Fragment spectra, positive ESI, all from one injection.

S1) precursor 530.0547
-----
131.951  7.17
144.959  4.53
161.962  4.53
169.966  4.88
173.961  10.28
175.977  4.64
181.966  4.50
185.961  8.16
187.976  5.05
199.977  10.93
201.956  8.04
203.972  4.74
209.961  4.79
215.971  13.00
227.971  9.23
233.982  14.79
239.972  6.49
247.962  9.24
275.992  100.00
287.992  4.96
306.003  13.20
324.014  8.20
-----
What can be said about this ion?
Reads as inorganic or metal-containing ion. RT = 47 s

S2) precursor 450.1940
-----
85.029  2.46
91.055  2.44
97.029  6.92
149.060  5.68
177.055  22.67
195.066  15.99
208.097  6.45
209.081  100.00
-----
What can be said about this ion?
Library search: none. Ranked ion formulas (unconfirmed): C23H32NO6S+ 0.45. Small ions: 97.029 C5H5O2+. RT = 176 s

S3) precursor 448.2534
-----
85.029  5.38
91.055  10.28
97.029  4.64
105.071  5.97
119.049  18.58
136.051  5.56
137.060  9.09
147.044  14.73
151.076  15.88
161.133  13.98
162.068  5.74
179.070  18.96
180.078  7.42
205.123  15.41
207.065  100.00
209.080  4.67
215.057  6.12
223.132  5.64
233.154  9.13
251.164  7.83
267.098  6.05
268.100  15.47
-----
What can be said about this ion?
Tentative composition C21H38NO9+. Another ion of the same compound would help confirm this. RT = 192 s

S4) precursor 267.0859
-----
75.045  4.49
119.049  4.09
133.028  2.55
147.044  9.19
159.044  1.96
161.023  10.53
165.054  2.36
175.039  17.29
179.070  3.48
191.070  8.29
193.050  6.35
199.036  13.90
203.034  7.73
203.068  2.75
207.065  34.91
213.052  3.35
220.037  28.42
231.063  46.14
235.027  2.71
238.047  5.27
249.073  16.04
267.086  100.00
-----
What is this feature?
Tentative composition C13H15O6+. RT = 198 s

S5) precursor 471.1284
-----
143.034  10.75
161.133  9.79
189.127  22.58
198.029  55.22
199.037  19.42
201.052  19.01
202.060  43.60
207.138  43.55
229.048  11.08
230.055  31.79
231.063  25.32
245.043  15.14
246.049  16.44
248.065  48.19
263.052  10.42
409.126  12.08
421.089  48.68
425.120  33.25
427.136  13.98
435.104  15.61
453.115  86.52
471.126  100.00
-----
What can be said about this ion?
Assigned ions: 453.115 C22H22NaO9+, 231.063 C11H12NaO4+, 207.138 C13H19O2+, 189.127 C13H17O+. Likely formula C22H24O10 ([M+Na]+, ion C22H24NaO10+). RT = 218 s

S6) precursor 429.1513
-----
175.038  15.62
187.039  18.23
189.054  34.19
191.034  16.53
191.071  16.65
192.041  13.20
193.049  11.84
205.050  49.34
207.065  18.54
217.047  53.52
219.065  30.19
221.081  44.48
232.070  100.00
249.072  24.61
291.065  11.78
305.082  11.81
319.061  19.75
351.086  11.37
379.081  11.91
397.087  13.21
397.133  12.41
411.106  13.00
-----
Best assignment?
Tentative composition C21H26NaO8+. RT = 220 s

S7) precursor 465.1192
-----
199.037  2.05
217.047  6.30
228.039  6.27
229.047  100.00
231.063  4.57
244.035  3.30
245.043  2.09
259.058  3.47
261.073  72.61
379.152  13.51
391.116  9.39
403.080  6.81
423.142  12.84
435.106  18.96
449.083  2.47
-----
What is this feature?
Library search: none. Ranked ion formulas (unconfirmed): C21H20F3N4O3S+ 0.24. RT = 286 s

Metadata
Organism: Stachytarpheta cayennensis
Acquired on: Q Exactive
This injection: material: plant; method: C18 reverse phase, positive mode, Q Exactive; latitude and longitude as deposited: 21.64 N, 158.05 W; extract: methanol-water (4:1)
Data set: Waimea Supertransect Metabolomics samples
